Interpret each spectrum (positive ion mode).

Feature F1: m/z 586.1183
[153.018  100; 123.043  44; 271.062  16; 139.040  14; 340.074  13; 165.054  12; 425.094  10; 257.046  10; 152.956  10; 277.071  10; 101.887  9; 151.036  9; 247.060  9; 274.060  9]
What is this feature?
Best ion formula, uncertain: C24H28NO14S+. This scan alone may not settle the call. Retention time: 391 s.
Peak formulas, by exact mass: 123.043: C7H7O2+; 153.018: C7H5O4+; 165.054: C9H9O3+; 247.060: C13H11O5+; 257.046: C14H9O5+; 271.062: C12H15O5S+; 274.060: C7H16NO8S+; 277.071: C14H13O6+

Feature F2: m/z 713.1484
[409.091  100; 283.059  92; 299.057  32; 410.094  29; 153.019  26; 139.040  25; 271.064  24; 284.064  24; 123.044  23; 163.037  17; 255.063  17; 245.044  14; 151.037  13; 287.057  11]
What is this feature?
Likely formula C37H28O15 ([M+H]+, ion C37H29O15+). Retention time: 363 s.
Peak formulas, by exact mass: 123.044: C7H7O2+; 245.044: C13H9O5+; 283.059: C16H11O5+; 409.091: C22H17O8+

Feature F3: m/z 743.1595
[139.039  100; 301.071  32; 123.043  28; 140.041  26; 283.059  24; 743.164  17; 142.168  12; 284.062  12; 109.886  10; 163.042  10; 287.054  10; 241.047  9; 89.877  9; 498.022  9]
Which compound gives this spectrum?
Best ion formula, uncertain: C35H35O16S+. Retention time: 308 s.
Peak formulas, by exact mass: 139.039: C7H7O3+; 163.042: C6H11O3S+; 287.054: C15H11O6+; 301.071: C16H13O6+; 743.164: C35H35O16S+ (precursor)

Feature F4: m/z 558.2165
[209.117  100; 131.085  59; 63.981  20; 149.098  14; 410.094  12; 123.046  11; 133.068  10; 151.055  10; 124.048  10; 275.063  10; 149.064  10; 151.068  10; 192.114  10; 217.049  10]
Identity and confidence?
Best ion formula, uncertain: C25H36NO13+. Retention time: 356 s.
Peak formulas, by exact mass: 131.085: C10H11+; 209.117: C12H17O3+; 217.049: C12H9O4+; 275.063: C10H13NO8+•; 410.094: C14H20NO13+
Possible structures for C25H32O13 [M+NH4]+ (probability): O=C(O)CC1CCC(=O)C1CC=CCCOC1OC(COC(=O)c2cc(O)c(O)c(O)c2)C(O)C(O)C1O, p=0.12; CC(C=CCC1C(=O)CCC1CC(=O)O)OC1OC(COC(=O)c2cc(O)c(O)c(O)c2)C(O)C(O)C1O, p=0.08; none of these, p=0.80

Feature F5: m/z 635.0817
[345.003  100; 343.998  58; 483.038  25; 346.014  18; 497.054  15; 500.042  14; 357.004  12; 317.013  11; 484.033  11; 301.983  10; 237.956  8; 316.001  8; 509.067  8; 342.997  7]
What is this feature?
Candidate ion formulas, none certain: C25H24NaO18+ (score 0.18, explains 93%). Retention time: 335 s.

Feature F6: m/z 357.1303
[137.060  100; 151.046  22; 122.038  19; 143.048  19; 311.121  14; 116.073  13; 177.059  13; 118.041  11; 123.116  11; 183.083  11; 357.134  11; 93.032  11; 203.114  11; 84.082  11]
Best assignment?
Small ions: 123.116 C9H15+. Retention time: 390 s.

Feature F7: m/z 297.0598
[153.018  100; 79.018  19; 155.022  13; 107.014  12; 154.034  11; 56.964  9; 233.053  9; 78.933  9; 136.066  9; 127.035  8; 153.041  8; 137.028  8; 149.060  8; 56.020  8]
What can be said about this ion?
Likely formula C13H12O8 ([M+H]+, ion C13H13O8+). Likely class: Benzene and substituted derivatives. This scan alone may not settle the call. Retention time: 318 s.
Peak formulas, by exact mass: 79.018: C5H3O+; 149.060: C9H9O2+; 153.018: C7H5O4+

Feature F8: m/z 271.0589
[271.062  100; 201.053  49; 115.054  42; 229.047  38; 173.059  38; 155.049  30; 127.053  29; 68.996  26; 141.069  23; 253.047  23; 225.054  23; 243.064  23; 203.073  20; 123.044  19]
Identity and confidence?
Neutral losses: CO to 243.064, CH2O2 to 225.054. Small ions: 141.069 C11H9+, 115.054 C9H7+. Retention time: 401 s.

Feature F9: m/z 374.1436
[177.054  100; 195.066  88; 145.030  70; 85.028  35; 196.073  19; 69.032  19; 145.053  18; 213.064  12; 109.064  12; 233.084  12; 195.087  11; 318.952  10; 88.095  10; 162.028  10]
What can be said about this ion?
Likely formula C16H20O9 ([M+NH4]+, ion C16H24NO9+). This scan alone may not settle the call. Retention time: 317 s.
Peak formulas, by exact mass: 85.028: C4H5O2+; 109.064: C7H9O+; 177.054: C10H9O3+; 195.066: C10H11O4+; 195.087: C7H15O6+; 196.073: C10H12O4+•; 213.064: C9H11NO5+•
Possible structures for C16H20O9 [M+NH4]+ (probability): Feruloyl Hexoside, COc1cc(C=CC(=O)OC2OC(CO)C(O)C(O)C2O)ccc1O, p=0.12; none of these, p=0.88

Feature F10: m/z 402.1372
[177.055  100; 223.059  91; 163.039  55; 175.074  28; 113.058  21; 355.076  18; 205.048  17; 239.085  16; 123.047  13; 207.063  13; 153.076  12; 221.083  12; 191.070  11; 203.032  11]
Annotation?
Likely formula C17H20O10 ([M+NH4]+, ion C17H24NO10+). Retention time: 360 s.
Peak formulas, by exact mass: 153.076: C5H13O5+; 163.039: C9H7O3+; 177.055: C10H9O3+; 191.070: C11H11O3+; 205.048: C11H9O4+; 221.083: C15H11NO+•; 223.059: C11H11O5+
Possible structures for C17H20O10 [M+NH4]+ (probability): O=C(CCc1occc2cc(O)c(O)c1-2)OC1OC(CO)C(O)C(O)C1O, p=0.10; none of these, p=0.90

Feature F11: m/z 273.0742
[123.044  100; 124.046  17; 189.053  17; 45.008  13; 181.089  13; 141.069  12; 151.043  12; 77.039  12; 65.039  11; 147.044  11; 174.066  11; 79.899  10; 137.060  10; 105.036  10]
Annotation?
Likely formula C15H12O5 ([M+H]+, ion C15H13O5+). Retention time: 339 s.
Peak formulas, by exact mass: 65.039: C5H5+; 77.039: C6H5+; 123.044: C7H7O2+; 137.060: C8H9O2+; 141.069: C11H9+; 147.044: C9H7O2+; 174.066: C11H10O2+•

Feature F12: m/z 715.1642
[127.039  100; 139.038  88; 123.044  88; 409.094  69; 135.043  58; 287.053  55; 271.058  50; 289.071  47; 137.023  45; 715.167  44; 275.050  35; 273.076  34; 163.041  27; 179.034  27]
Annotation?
Best ion formula, uncertain: C37H31O15+. Retention time: 388 s.
Peak formulas, by exact mass: 123.044: C7H7O2+; 127.039: C6H7O3+; 135.043: C8H7O2+; 137.023: C7H5O3+; 139.038: C7H7O3+; 179.034: C9H7O4+; 271.058: C15H11O5+; 273.076: C15H13O5+; 287.053: C15H11O6+; 289.071: C15H13O6+; 715.167: C37H31O15+ (precursor)

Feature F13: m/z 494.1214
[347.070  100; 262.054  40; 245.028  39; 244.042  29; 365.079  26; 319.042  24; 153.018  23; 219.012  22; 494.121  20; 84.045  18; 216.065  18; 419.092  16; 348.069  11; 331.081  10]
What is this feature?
Likely formula C21H23N3O9S ([M+H]+, ion C21H24N3O9S+). Likely class: Carboxylic acids and derivatives. Retention time: 386 s.
Peak formulas, by exact mass: 84.045: C4H6NO+; 153.018: C7H5O4+; 347.070: C16H15N2O5S+; 365.079: C16H17N2O6S+; 419.092: C19H19N2O7S+ (C2H5NO2 lost); 494.121: C21H24N3O9S+ (precursor)
Possible structures for C21H23N3O9S [M+H]+ (probability): CC1=C(SCC(NC(=O)CCC(N)C(=O)O)C(=O)NCC(=O)O)C(=O)c2c(O)cccc2C1=O, p=0.50; none of these, p=0.50

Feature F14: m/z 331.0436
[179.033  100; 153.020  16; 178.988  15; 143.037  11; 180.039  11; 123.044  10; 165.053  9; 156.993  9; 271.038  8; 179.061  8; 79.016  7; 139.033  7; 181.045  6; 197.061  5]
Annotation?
Best ion formula, uncertain: C16H11O8+. This scan alone may not settle the call. Retention time: 399 s.
Peak formulas, by exact mass: 179.033: C9H7O4+

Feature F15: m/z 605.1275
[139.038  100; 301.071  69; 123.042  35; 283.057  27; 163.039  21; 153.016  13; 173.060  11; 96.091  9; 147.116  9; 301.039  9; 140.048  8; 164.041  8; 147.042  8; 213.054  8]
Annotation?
Likely formula C31H24O13 ([M+H]+, ion C31H25O13+). This scan alone may not settle the call. Retention time: 366 s.
Peak formulas, by exact mass: 139.038: C7H7O3+; 147.116: C11H15+; 163.039: C9H7O3+; 173.060: C11H9O2+; 213.054: C13H9O3+; 301.039: C8H13O12+; 301.071: C16H13O6+

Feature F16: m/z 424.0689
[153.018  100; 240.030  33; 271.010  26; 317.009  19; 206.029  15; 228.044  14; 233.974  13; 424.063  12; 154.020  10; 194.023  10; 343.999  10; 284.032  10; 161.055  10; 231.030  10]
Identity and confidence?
Likely formula C18H17NO9S ([M+H]+, ion C18H18NO9S+). This scan alone may not settle the call. Retention time: 334 s.
Peak formulas, by exact mass: 153.018: C7H5O4+; 206.029: C6H8NO7+; 231.030: C12H7O5+; 271.010: C7H11O9S+; 317.009: C15H9O6S+

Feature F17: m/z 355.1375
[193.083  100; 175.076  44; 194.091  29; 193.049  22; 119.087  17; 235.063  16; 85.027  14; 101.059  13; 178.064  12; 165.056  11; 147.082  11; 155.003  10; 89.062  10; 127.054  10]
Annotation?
Ion formula C17H23O8+; adduct and structure open. This scan alone may not settle the call. Much of the strong signal is not assigned to this ion. Retention time: 296 s.

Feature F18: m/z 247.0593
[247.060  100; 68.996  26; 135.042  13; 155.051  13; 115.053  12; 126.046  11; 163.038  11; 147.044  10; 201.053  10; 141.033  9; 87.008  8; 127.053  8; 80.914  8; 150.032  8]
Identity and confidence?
Ion formula C13H11O5+; adduct and structure open. Retention time: 362 s.

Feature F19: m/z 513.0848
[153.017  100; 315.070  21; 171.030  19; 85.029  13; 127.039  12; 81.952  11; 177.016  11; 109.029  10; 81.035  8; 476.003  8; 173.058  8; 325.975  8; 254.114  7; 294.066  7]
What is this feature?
Best ion formula, uncertain: C21H21O15+. Retention time: 320 s.
Peak formulas, by exact mass: 85.029: C4H5O2+; 109.029: C6H5O2+; 127.039: C6H7O3+; 153.017: C7H5O4+; 315.070: C13H15O9+

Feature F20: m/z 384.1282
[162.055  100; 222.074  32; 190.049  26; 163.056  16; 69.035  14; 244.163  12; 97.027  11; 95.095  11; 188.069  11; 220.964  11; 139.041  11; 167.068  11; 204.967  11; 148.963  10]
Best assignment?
Ion formula C17H22NO9+; adduct and structure open. This scan alone may not settle the call. Retention time: 345 s.
Peak formulas, by exact mass: 97.027: C5H5O2+; 162.055: C9H8NO2+; 188.069: C11H10NO2+; 190.049: C10H8NO3+

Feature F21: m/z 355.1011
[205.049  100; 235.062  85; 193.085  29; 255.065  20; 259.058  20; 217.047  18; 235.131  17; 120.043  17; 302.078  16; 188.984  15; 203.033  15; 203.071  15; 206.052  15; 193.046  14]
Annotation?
[M+H]+ of C16H18O9; best candidate, uncertain: Biflorin, Cc1cc(=O)c2c(O)c(C3OC(CO)C(O)C(O)C3O)c(O)cc2o1. Retention time: 300 s.
Peak formulas, by exact mass: 193.085: C11H13O3+; 203.033: C11H7O4+; 205.049: C11H9O4+; 255.065: C15H11O4+; 259.058: C14H11O5+ (C2H8O4 lost); 302.078: C16H14O6+•
Possible structures for C16H18O9 [M+H]+ (probability): Biflorin, Cc1cc(=O)c2c(O)c(C3OC(CO)C(O)C(O)C3O)c(O)cc2o1, p=0.66; Isobiflorin, Cc1cc(=O)c2c(O)cc(O)c(C3OC(CO)C(O)C(O)C3O)c2o1, p=0.07; none of these, p=0.27

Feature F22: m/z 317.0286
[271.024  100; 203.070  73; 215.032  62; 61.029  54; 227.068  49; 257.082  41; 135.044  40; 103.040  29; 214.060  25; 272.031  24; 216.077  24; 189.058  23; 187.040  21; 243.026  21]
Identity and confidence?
Best ion formula, uncertain: C15H9O8+. This scan alone may not settle the call. Much of the strong signal is not assigned to this ion. Retention time: 382 s.

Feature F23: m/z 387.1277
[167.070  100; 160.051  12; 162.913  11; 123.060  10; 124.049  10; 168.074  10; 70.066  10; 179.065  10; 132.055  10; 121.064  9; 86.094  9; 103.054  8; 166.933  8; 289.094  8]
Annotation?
Small ions: 132.055 C7H6N3+, 124.049 C5H6N3O+, 103.054 C8H7+, 70.066 C4H8N+. Candidate ion formulas, none certain: C18H19N4O6+ (score 0.22, explains 77%). Retention time: 314 s.

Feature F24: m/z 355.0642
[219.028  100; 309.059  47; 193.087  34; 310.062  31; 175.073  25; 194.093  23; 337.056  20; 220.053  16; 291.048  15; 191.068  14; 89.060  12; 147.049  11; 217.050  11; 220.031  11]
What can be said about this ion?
Neutral losses: H2O to 337.056, CH2O2 to 309.059, CH2O2 + H2O to 291.048. Candidate ion formulas, none certain: C12H17N2NaO7P+ (score 0.54, explains 79%). If right, neutral C12H17N2O7P, [M+Na]+. Under C12H17N2NaO7P+: main product ions: 337.056 C12H15N2NaO6P+, 309.059 C11H15N2NaO5P+, 191.068 C9H12NaO3+, 175.073 C9H12NaO2+, 89.060 C4H9O2+. Retention time: 335 s.

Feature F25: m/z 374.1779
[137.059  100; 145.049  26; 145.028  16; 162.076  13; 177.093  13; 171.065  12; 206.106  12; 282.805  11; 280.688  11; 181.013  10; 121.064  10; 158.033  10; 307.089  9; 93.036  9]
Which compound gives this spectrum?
[M+NH4]+ of C17H24O8; a weak lead is Zingerone I(2)-glucopyranoside, COc1cc(CCC(C)=O)ccc1OC1OC(CO)C(O)C(O)C1O or something close to it. Likely class: Organooxygen compounds. This scan alone may not settle the call. Retention time: 353 s.
Peak formulas, by exact mass: 121.064: C8H9O+; 137.059: C8H9O2+; 145.028: C9H5O2+; 145.049: C6H9O4+; 162.076: C6H12NO4+; 171.065: C8H11O4+; 181.013: C8H5O5+
Possible structures for C17H24O8 [M+NH4]+ (probability): Zingerone I(2)-glucopyranoside, COc1cc(CCC(C)=O)ccc1OC1OC(CO)C(O)C(O)C1O, p=0.62; none of these, p=0.38

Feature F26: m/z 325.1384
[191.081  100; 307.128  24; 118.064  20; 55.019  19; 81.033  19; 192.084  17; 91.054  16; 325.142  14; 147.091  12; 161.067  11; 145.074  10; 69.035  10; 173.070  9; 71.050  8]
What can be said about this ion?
Likely Quinoxalinedione + 2Methyl +, Cc1cc2[nH]c(=O)c(=O)n(CC(O)C(O)C(O)CO)c2cc1C (C15H20N2O6, [M+H]+). Retention time: 339 s.
Peak formulas, by exact mass: 81.033: C5H5O+; 91.054: C7H7+; 118.064: C8H8N+; 147.091: C9H11N2+; 173.070: C10H9N2O+; 191.081: C10H11N2O2+ from *n1c(=O)c(=O)[nH]c2cc(C)c(C)cc21; 307.128: C15H19N2O5+ (H2O lost); 325.142: C15H21N2O6+ (precursor)
Possible structures for C15H20N2O6 [M+H]+ (probability): Quinoxalinedione + 2Methyl +, Cc1cc2[nH]c(=O)c(=O)n(CC(O)C(O)C(O)CO)c2cc1C, p=0.75; Cc1cc2[nH]c(=O)c(=O)n(C(O)C(O)C(O)CCO)c2cc1C (in silico), p=0.03; none of these, p=0.22

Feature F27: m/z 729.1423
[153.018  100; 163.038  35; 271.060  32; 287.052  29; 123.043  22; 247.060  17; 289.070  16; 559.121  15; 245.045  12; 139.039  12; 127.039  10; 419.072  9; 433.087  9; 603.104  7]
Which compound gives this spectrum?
Likely formula C37H28O16 ([M+H]+, ion C37H29O16+). Retention time: 394 s.
Peak formulas, by exact mass: 123.043: C7H7O2+; 127.039: C6H7O3+; 139.039: C7H7O3+; 153.018: C7H5O4+; 163.038: C9H7O3+; 245.045: C13H9O5+; 247.060: C13H11O5+; 271.060: C15H11O5+; 289.070: C15H13O6+; 559.121: C30H23O11+

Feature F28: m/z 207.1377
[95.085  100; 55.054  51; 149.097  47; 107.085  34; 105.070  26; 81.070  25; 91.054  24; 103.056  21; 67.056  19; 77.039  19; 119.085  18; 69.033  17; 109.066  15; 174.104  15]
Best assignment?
Likely formula C13H18O2 ([M+H]+, ion C13H19O2+). Retention time: 342 s.
Peak formulas, by exact mass: 55.054: C4H7+; 69.033: C4H5O+; 77.039: C6H5+; 81.070: C6H9+; 91.054: C7H7+; 95.085: C7H11+; 105.070: C8H9+; 107.085: C8H11+; 119.085: C9H11+ (C4H8O2 lost); 174.104: C12H14O+•

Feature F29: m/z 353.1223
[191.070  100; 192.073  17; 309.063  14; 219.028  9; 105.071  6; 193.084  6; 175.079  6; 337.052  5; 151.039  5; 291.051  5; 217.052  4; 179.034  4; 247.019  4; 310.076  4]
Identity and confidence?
Best ion formula, uncertain: C18H17N4O4+. Retention time: 337 s.
Peak formulas, by exact mass: 105.071: C8H9+; 151.039: C8H7O3+; 191.070: C11H11O3+; 309.063: C15H9N4O4+ (C3H8 lost)

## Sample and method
Source: Nepenthes x ventrata
MS platform: Bruker Daltonics maXis series
Material: leaf blade
Time: 72 h
Method: concentrated injection, positive mode
Extract: polar (methanol buffer)
Treatment: fed Drosophila melanogaster
Data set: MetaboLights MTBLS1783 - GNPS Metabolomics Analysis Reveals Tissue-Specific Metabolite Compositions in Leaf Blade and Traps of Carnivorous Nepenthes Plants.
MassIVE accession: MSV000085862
